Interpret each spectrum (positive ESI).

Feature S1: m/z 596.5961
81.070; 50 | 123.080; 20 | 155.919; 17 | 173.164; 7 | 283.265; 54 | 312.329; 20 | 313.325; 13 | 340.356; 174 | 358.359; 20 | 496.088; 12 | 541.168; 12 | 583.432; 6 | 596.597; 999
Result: Best ion formula, uncertain: C38H78NO3+. RT = 17.4 min.
Possible structures for C38H77NO3 [M+H]+ (probability): pentatriacontan-18-yl N-(2-hydroxyethyl)carbamate, CCCCCCCCCCCCCCCCCC(CCCCCCCCCCCCCCCCC)OC(=O)NCCO 17% | N-(1,3-dihydroxyoctadecyl)icosanamide, CCCCCCCCCCCCCCCCCCCC(=O)NC(O)CC(O)CCCCCCCCCCCCCCC 3% | other 80%
Peak formulas, by exact mass: 81.070 C6H9+ | 123.080 C8H11O+ | 340.356 C22H46NO+ | 596.597 C38H78NO3+ (precursor)

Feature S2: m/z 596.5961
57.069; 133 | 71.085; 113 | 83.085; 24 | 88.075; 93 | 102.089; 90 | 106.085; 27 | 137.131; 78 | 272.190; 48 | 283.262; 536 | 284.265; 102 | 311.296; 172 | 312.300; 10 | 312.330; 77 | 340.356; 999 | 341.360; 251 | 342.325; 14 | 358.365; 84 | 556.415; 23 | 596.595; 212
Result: Best ion formula, uncertain: C38H78NO3+. RT = 17.4 min.
Peak formulas, by exact mass: 57.069 C4H9+ | 71.085 C5H11+ | 88.075 C4H10NO+ | 283.262 C18H35O2+ | 311.296 C20H39O2+ | 340.356 C22H46NO+ | 596.595 C38H78NO3+ (precursor)

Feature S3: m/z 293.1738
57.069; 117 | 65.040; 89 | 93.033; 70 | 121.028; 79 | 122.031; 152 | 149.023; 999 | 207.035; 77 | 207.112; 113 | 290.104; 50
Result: Tentatively 2-nonoxycarbonylbenzoic acid, CCCCCCCCCOC(=O)c1ccccc1C(=O)O or a related isomer (C17H24O4, [M+H]+). RT = 17.4 min.
Possible structures for C17H24O4 [M+H]+ (probability): monoisononyl phthalate, CC(C)CCCCCCOC(=O)c1ccccc1C(=O)O 18% | 2-nonoxycarbonylbenzoic acid, CCCCCCCCCOC(=O)c1ccccc1C(=O)O 17% | other 65%
Peak formulas, by exact mass: 57.069 C4H9+ | 93.033 C6H5O+ | 121.028 C7H5O2+ | 149.023 C8H5O3+

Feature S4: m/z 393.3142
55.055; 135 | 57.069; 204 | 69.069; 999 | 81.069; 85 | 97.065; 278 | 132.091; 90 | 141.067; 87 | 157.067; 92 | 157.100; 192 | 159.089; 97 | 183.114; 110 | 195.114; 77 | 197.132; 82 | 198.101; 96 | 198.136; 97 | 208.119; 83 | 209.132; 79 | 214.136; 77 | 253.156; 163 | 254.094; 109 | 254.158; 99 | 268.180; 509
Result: [M+H]+ of C28H40O; best candidate, uncertain: Ergosta-4,6,8(14),22-tetraen-3-one, CC(C)C(C)C=CC(C)C1CCC2=C3C=CC4=CC(=O)CCC4(C)C3CCC21C. RT = 17.4 min.
Possible structures for C28H40O [M+H]+ (probability): Ergosta-4,6,8(14),22-tetraen-3-one, CC(C)C(C)C=CC(C)C1CCC2=C3C=CC4=CC(=O)CCC4(C)C3CCC21C 55% | other 45%
Peak formulas, by exact mass: 55.055 C4H7+ | 57.069 C4H9+ | 69.069 C5H9+ | 81.069 C6H9+ | 97.065 C6H9O+ | 157.100 C12H13+ | 197.132 C15H17+ | 209.132 C16H17+ | 268.180 C19H24O+•

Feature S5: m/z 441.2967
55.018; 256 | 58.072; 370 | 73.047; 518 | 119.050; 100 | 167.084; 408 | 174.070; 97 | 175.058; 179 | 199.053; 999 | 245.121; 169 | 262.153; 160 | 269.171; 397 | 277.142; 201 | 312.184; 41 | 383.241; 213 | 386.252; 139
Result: Best ion formula, uncertain: C26H42NaO4+. A better scan would help confirm this. RT = 17.4 min

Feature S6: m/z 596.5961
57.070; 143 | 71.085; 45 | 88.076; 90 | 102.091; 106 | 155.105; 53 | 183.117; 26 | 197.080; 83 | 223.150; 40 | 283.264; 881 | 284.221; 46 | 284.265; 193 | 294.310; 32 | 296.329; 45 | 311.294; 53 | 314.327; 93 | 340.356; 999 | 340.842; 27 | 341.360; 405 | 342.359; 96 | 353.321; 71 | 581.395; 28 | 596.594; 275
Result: Best ion formula, uncertain: C38H78NO3+. RT = 17.4 min.
Peak formulas, by exact mass: 57.070 C4H9+ | 71.085 C5H11+ | 88.076 C4H10NO+ | 102.091 C5H12NO+ | 283.264 C18H35O2+ | 311.294 C20H39O2+ | 340.356 C22H46NO+ | 596.594 C38H78NO3+ (precursor)

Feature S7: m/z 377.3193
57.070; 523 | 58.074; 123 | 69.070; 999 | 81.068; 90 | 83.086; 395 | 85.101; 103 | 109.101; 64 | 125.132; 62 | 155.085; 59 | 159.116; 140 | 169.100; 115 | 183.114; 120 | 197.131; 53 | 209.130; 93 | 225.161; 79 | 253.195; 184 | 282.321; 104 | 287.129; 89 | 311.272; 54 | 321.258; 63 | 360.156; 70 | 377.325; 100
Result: Ion C28H41+, likely [M+H-2H2O]+ of C28H44O2; structure open. RT = 17.5 min.
Possible structures for C28H44O2 [M+H-2H2O]+ (probability): 5,6-Epoxyergosterol, CC(C)C(C)C=CC(C)C1CCC2C3=CC4OC45CC(O)CCC5(C)C3CCC21C 19% | CC(C)C(C)C=CC(C)C1CCC2C3=CCC4(O)CC(O)CCC4(C)C3=CCC21C (in silico) 4% | CC(C)C(C)C=CC(C)C1CCC2C3=CC(O)C4=CC(O)CCC4(C)C3CCC21C (in silico) 4% | other 73%
Peak formulas, by exact mass: 57.070 C4H9+ | 69.070 C5H9+ | 83.086 C6H11+ | 85.101 C6H13+ | 109.101 C8H13+ | 125.132 C9H17+ | 155.085 C12H11+ | 159.116 C12H15+ | 169.100 C13H13+ | 253.195 C19H25+ | 311.272 C23H35+ (C5H6 lost) | 321.258 C24H33+ (C4H8 lost)

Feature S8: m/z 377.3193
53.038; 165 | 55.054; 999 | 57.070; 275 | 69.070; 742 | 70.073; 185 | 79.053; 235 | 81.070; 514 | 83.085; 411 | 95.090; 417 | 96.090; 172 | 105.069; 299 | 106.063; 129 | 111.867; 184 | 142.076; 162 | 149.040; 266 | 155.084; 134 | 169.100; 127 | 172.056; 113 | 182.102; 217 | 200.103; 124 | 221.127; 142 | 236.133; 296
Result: Best ion formula, uncertain: C28H41+. A better scan would help confirm this. RT = 17.5 min.
Peak formulas, by exact mass: 53.038 C4H5+ | 55.054 C4H7+ | 57.070 C4H9+ | 69.070 C5H9+ | 81.070 C6H9+ | 83.085 C6H11+ | 105.069 C8H9+ | 169.100 C13H13+

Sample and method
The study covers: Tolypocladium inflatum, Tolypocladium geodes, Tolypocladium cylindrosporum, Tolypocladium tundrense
Acquired on: 6545 Q-TOF LC/MS
Preparation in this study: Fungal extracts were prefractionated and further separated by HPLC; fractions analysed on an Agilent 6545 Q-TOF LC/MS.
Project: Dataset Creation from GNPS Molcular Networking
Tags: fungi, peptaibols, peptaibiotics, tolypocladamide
